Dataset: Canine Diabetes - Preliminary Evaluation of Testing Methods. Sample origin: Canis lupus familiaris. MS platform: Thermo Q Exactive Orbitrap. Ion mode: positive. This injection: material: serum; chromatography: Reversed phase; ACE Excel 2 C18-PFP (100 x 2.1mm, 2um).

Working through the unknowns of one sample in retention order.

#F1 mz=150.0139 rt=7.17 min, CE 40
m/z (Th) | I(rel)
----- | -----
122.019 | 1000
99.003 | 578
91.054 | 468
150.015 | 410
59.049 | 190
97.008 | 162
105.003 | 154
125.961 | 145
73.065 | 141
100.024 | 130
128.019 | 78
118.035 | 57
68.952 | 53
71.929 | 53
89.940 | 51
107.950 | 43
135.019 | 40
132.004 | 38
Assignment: Neutral losses: CO to 122.019. No confident formula. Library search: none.

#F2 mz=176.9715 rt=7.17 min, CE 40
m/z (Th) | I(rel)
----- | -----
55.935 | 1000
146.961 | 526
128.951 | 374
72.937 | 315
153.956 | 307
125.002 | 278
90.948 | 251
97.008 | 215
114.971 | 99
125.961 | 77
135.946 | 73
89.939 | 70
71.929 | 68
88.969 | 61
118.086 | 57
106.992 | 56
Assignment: Likely inorganic or metal-containing ion.

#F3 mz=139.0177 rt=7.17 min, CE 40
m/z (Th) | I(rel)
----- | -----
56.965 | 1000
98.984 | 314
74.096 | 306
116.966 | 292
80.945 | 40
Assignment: Likely inorganic or metal-containing ion.

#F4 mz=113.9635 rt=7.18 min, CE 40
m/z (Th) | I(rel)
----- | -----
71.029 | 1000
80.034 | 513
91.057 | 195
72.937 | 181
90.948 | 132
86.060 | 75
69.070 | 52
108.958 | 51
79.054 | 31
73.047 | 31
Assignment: No confident formula. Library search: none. The spectrum may be mixed.

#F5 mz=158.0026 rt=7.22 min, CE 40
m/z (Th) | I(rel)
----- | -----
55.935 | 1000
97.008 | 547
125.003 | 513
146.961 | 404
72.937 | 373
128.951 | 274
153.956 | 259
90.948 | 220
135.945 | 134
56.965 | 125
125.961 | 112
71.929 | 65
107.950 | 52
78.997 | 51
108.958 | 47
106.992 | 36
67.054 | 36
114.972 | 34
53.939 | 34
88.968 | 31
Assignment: Likely inorganic or metal-containing ion. This scan alone may not settle the call.

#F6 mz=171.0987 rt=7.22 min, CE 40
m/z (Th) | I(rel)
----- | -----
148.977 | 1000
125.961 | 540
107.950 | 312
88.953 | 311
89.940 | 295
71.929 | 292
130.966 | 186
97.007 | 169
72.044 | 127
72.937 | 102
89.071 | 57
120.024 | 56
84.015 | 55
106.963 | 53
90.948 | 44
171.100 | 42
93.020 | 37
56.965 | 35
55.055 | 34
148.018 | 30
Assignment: Ion formula C7H16NaO3+; adduct and structure open. Another ion of the same compound would help confirm this. Some main peaks are unassigned, so the spectrum may be mixed. The spectrum may be mixed.

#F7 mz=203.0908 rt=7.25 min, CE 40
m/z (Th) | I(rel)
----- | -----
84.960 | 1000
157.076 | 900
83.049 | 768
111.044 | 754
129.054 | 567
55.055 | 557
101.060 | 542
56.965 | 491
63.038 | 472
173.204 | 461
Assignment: Tentative composition C9H15O5+. Some main peaks are unassigned, so the spectrum may be mixed.

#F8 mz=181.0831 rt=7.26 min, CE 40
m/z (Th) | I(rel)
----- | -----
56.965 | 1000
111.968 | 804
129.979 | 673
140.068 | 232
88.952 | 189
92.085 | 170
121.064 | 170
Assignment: Ion formula C8H14NaO3+; adduct and structure open. Another ion of the same compound would help confirm this. Some main peaks are unassigned, so the spectrum may be mixed.

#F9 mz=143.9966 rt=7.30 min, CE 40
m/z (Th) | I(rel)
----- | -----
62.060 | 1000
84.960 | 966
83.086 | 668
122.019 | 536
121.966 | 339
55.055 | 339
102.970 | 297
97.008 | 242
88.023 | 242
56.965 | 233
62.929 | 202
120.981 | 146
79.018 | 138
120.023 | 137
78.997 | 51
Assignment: Likely inorganic or metal-containing ion. This scan alone may not settle the call.

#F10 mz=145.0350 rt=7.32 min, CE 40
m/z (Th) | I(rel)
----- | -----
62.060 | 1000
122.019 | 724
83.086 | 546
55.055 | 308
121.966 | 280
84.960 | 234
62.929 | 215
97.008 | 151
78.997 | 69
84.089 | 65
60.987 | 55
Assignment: No confident formula. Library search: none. The spectrum may be mixed.

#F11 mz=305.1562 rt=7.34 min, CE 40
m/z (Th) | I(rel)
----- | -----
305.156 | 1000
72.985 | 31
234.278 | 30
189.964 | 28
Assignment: Ion formula C12H26NaO7+; adduct and structure open. Another ion of the same compound would help confirm this.

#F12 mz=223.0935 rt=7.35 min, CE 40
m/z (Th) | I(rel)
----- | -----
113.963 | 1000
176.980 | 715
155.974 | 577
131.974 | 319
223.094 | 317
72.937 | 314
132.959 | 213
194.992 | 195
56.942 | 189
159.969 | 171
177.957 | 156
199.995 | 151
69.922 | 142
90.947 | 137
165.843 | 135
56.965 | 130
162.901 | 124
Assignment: Likely inorganic or metal-containing ion.

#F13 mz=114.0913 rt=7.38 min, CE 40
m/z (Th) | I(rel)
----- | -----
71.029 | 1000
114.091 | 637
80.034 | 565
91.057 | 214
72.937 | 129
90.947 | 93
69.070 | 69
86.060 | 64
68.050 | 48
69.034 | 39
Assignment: Tentative composition C6H12NO+. Some main peaks are unassigned, so the spectrum may be mixed. The spectrum may be mixed.

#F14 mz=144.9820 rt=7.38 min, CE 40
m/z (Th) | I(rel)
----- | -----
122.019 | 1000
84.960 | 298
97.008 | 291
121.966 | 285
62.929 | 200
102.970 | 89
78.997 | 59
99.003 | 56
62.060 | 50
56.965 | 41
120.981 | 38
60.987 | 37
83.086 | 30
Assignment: Likely inorganic or metal-containing ion. The spectrum may be mixed.

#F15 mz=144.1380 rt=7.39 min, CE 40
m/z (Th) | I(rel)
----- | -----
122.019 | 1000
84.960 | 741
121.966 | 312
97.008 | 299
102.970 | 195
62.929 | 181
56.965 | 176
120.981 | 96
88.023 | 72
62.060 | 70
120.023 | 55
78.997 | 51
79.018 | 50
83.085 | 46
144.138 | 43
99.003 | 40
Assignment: Ion formula C8H18NO+; adduct and structure open. Some main peaks are unassigned, so the spectrum may be mixed. The spectrum may be mixed.

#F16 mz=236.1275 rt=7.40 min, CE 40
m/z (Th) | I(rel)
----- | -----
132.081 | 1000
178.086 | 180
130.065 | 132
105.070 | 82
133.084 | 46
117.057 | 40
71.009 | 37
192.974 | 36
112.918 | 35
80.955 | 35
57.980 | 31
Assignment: Tentatively 2-(3-oxobutylamino)-3-phenylpropanoic acid, CC(=O)CCNC(Cc1ccccc1)C(=O)O (C13H17NO3, [M+H]+).
Annotated peaks: 105.070 C8H9+ loss of C5H9NO3; 130.065 C9H8N+ loss of C4H10O3; 132.081 C9H10N+ loss of C4H8O3; 178.086 C10H12NO2+ loss of C3H6O
Possible structures for C13H17NO3 [M+H]+ (probability): 2-(3-oxobutylamino)-3-phenylpropanoic acid, CC(=O)CCNC(Cc1ccccc1)C(=O)O 0.51; not listed 0.49

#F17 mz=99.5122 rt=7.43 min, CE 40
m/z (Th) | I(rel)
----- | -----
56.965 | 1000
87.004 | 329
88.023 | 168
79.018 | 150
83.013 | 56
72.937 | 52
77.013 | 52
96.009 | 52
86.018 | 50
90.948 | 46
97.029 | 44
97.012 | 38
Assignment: No confident formula. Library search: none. The spectrum may be mixed.

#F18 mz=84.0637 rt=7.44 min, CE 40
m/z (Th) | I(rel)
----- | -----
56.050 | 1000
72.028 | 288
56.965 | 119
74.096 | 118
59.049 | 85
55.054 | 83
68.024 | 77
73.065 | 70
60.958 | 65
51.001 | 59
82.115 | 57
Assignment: Likely formula C4H6N2 ([M+H]+, ion C4H7N2+). The selected precursor is its M+1 isotope peak. The spectrum may be mixed.

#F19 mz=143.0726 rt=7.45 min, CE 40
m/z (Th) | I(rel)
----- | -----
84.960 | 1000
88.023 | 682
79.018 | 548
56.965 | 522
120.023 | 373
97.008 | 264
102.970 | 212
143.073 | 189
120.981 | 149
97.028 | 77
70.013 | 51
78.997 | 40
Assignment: No confident formula. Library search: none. The spectrum may be mixed.
